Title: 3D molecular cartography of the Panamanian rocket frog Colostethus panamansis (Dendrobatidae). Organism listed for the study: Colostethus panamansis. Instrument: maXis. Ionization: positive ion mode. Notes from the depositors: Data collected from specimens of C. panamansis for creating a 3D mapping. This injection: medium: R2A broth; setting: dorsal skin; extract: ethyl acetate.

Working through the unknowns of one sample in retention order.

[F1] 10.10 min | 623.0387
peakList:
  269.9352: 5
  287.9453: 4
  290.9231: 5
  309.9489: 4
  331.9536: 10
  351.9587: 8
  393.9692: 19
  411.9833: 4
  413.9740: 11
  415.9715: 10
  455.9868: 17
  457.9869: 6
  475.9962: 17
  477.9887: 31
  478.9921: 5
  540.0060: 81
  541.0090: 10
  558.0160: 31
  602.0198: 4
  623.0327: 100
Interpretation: Reads as inorganic or metal-containing ion. A better scan would help confirm this.

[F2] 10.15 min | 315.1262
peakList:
  97.0330: 7
  105.0338: 38  # C7H5O+
  122.1037: 4
  126.0965: 5
  135.1183: 6  # C10H15+
  136.0540: 4
  145.0060: 5
  149.0591: 100  # C9H9O2+
  150.0652: 17
  168.1323: 6
  170.0073: 5
  170.1194: 5
  175.1249: 4
  200.1562: 5
  202.9682: 4
  223.0611: 5  # C11H11O5+ (C7H8 lost)
  237.0443: 5
  253.9670: 5
  259.1308: 6  # C16H19O3+ (C2O2 lost)
  268.0922: 4
  269.1582: 4
  279.1128: 4
  313.3250: 5
Interpretation: Likely Diethylene glycol dibenzoate, O=C(OCCOCCOC(=O)c1ccccc1)c1ccccc1 or a close isomer (C18H18O5, [M+H]+).
Possible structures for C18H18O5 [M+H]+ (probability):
Diethylene glycol dibenzoate, O=C(OCCOCCOC(=O)c1ccccc1)c1ccccc1 (42%)
something else (58%)

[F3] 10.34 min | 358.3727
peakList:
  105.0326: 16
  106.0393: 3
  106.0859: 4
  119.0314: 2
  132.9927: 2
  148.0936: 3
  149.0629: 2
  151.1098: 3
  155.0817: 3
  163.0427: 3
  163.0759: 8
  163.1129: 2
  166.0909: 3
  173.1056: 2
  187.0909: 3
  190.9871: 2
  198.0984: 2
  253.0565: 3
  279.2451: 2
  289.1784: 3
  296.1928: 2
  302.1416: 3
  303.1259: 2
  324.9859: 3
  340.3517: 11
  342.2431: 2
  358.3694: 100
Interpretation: Best ion formula, uncertain: C22H48NO2+. A better scan would help confirm this.

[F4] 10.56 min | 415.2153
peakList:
  95.0897: 7
  97.0465: 7
  104.0568: 5
  107.0863: 28  # C8H11+
  111.0451: 7  # C6H7O2+
  117.0668: 6
  118.0900: 9
  119.0862: 100  # C9H11+
  120.0871: 6
  129.0504: 7
  133.0081: 6
  133.1454: 5
  135.0804: 42  # C9H11O+
  145.0270: 5  # C9H5O2+
  159.1204: 5
  160.9947: 5
  173.1944: 6
  185.0418: 5
  187.1454: 5
  212.0484: 7
  227.0015: 6
  230.0556: 5
  234.9915: 5
  243.0188: 7
  292.1697: 8
  293.1662: 6
  295.2638: 6
  325.1523: 6
  338.2390: 6
  343.0510: 6
  354.3082: 9
  355.1840: 7
  364.1718: 7
  373.1605: 6  # C21H25O6+ (C3H6 lost)
  413.2774: 8
  413.3188: 7
Interpretation: Best ion formula, uncertain: C24H31O6+.

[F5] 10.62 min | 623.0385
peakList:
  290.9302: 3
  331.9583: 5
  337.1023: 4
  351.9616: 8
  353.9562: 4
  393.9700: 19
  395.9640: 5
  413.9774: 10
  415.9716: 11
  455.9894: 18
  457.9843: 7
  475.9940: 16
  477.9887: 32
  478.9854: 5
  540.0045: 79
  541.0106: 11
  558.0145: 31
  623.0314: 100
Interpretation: Reads as inorganic or metal-containing ion. A better scan would help confirm this.

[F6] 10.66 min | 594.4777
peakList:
  97.1080: 8
  100.9699: 7
  111.1189: 9
  127.0508: 9
  135.1127: 13
  137.1303: 17
  145.0481: 12  # C6H9O4+
  147.1182: 12  # C11H15+
  149.1306: 9  # C11H17+
  161.1305: 7
  171.0367: 9
  175.1458: 8
  189.1700: 8
  197.1098: 7
  203.1835: 10
  207.1025: 7  # C12H15O3+
  208.1760: 8
  215.1791: 8  # C16H23+
  217.1968: 14  # C16H25+
  241.1053: 9  # C12H17O5+
  257.2371: 8
  287.2725: 7  # C21H35+
  291.1922: 7  # C18H27O3+
  333.1993: 10
  334.9263: 7
  337.0450: 7
  337.1063: 22
  338.1114: 11
  338.2177: 9
  365.1454: 15
  397.3826: 100  # C29H49+
  398.3902: 33
  405.3622: 8
  411.1956: 7
  420.1459: 7
  462.2201: 7
Interpretation: Likely Daucosterol, CCC(CCC(C)C1CCC2C3CC=C4CC(OC5OC(CO)C(O)C(O)C5O)CCC4(C)C3CCC12C)C(C)C or a close isomer (C35H60O6, [M+NH4]+). Class: Steroids and steroid derivatives.
Possible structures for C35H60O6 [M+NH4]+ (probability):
Daucosterol, CCC(CCC(C)C1CCC2C3CC=C4CC(OC5OC(CO)C(O)C(O)C5O)CCC4(C)C3CCC12C)C(C)C (26%)
CCC(CCC(C)C1CCC2C3CC=C4C(OC5OC(CO)C(O)C(O)C5O)CCCC4(C)C3CCC12C)C(C)C (4%)
something else (70%)

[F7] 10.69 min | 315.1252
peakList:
  95.0481: 6  # C6H7O+
  95.0845: 5  # C7H11+
  105.0318: 29  # C7H5O+ benzoyl
  109.1015: 5  # C8H13+
  115.0882: 6
  121.0989: 12
  123.1157: 12
  133.1031: 9  # C10H13+
  135.1183: 5  # C10H15+
  147.1119: 6
  149.0600: 100  # C9H9O2+ (*CCOC(=O)c1ccccc1)
  149.1025: 6
  150.0595: 16
  158.9997: 6
  160.1119: 8
  162.9991: 6
  168.0676: 6
  168.1292: 5
  175.1084: 6
  190.1012: 7
  199.0495: 8
  204.0547: 7
  208.9724: 6
  209.0106: 5
  216.0516: 6
  225.0443: 11
  227.0935: 5  # C11H15O5+ (C7H4 lost)
  231.2114: 6
  235.2158: 8
  249.0946: 6
  256.1564: 5
  258.1516: 6
  278.2205: 6
  281.1512: 7
  295.2156: 5
  312.3524: 6
Interpretation: [M+H]+ of C18H18O5, probably Diethylene glycol dibenzoate, O=C(OCCOCCOC(=O)c1ccccc1)c1ccccc1. A better scan would help confirm this.
Possible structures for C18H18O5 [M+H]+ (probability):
Diethylene glycol dibenzoate, O=C(OCCOCCOC(=O)c1ccccc1)c1ccccc1 (74%)
something else (26%)

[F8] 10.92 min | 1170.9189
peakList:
  397.3830: 100  # C29H49+
  398.3855: 28
  599.4276: 54
  600.4227: 5
Interpretation: Best ion formula, uncertain: C70H124NO12+. This ion alone may not settle the call.

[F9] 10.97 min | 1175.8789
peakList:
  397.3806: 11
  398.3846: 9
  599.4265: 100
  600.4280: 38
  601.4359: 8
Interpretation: Best ion formula, uncertain: C70H120NaO12+. Much of the strong signal is not assigned to this ion.

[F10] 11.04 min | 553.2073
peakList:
  125.0575: 4  # C5H10NaO2+
  138.0027: 6
  149.0614: 12  # C9H9O2+
  171.1153: 4
  176.1550: 3
  194.0820: 3
  207.0766: 4  # C13H12NaO+
  211.0291: 4
  213.0394: 5
  233.0846: 8
  234.0823: 4
  237.1104: 7
  241.0494: 4
  258.0862: 4
  269.2490: 3
  305.1569: 4
  319.2542: 4
  333.0945: 35
  334.1015: 4
  337.1153: 5  # C13H21O10+
  355.0619: 4
  373.1379: 4  # C22H22NaO4+
  417.0620: 4
  425.2590: 4
  431.1666: 19
  431.2797: 7
  432.1644: 4
  456.0141: 5
  493.3124: 7
  494.3262: 4
  499.1124: 3
  509.3700: 4
  523.2794: 4
  550.6298: 6
  551.3444: 4
  553.2017: 100  # precursor
Interpretation: Best ion formula, uncertain: C28H34NaO10+. A better scan would help confirm this.

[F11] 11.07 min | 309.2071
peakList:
  109.1031: 6
  137.0539: 7
  149.0135: 6
  151.0977: 7  # C6H15O4+
  163.0737: 11  # C10H11O2+
  165.0923: 100  # C10H13O2+
  166.0912: 10
  167.0984: 5
  177.1307: 5
  185.0415: 30
  193.1191: 25
  202.0471: 5
  217.1674: 6
  222.0828: 5
  222.1266: 7
  235.0899: 6
  237.8943: 8
  264.1960: 5
  294.0479: 9
  307.1766: 8
Interpretation: Likely formula C18H28O4 ([M+H]+, ion C18H29O4+). A better scan would help confirm this.

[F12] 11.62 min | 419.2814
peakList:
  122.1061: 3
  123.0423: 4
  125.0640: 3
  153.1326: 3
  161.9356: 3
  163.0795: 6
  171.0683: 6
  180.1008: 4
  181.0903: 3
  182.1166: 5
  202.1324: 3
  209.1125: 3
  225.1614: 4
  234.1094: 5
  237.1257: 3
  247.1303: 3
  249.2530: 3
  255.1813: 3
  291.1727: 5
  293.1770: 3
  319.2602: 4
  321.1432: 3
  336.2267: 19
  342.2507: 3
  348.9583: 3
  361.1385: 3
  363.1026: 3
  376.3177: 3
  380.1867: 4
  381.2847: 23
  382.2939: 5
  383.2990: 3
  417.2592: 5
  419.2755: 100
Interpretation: Best ion formula, uncertain: C23H40NaO5+. This ion alone may not settle the call.

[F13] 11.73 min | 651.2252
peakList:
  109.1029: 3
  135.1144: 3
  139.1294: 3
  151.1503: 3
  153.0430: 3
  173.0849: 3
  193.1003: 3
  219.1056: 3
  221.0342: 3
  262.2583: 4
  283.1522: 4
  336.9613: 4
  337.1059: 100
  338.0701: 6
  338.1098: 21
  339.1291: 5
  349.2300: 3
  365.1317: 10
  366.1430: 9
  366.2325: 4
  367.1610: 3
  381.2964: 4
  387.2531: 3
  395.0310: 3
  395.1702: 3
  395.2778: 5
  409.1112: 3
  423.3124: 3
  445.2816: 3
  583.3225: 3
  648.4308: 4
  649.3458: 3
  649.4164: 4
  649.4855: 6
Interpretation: Unassigned.

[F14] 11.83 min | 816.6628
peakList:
  109.1245: 6
  137.0566: 6
  163.1568: 6
  185.0842: 5
  192.0363: 7
  219.2207: 7
  233.2250: 8  # C17H29+
  245.2291: 14  # C18H29+
  262.2491: 40
  263.2361: 11  # C18H31O+
  265.1072: 12  # C14H17O5+
  280.2653: 41  # C18H34NO+
  283.1639: 9
  298.2759: 15  # C18H36NO2+
  316.2870: 14  # C18H38NO3+
  337.1170: 6
  343.2146: 6
  428.3667: 9
  439.3538: 7  # C30H47O2+
  473.3308: 7
  517.4861: 7  # C31H65O5+
  539.2651: 6
  572.5359: 6
  600.5493: 7  # C36H74NO5+
  618.5856: 35  # C40H76NO3+
  619.5645: 8  # C40H75O4+
  619.5957: 9  # C41H79O3+
  634.5699: 11
  636.5945: 100  # C40H78NO4+
  637.5950: 70  # C44H77O2+
  638.5900: 16  # C43H76NO2+
  654.6035: 46  # C40H80NO5+
  655.3079: 7
  655.5973: 15  # C44H79O3+
  656.6022: 6
  814.6149: 6
Interpretation: A weak lead: HexCer 40:1;O4, C46H89NO10, [M+H]+.

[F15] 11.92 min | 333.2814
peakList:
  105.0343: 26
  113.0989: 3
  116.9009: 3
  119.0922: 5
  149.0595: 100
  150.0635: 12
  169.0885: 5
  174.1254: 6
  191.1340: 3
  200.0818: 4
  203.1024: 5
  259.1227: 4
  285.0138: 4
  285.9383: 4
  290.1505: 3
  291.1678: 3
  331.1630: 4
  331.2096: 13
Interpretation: Candidate ion formulas, none certain: C22H37O2+ (score 0.08, explains 30%).
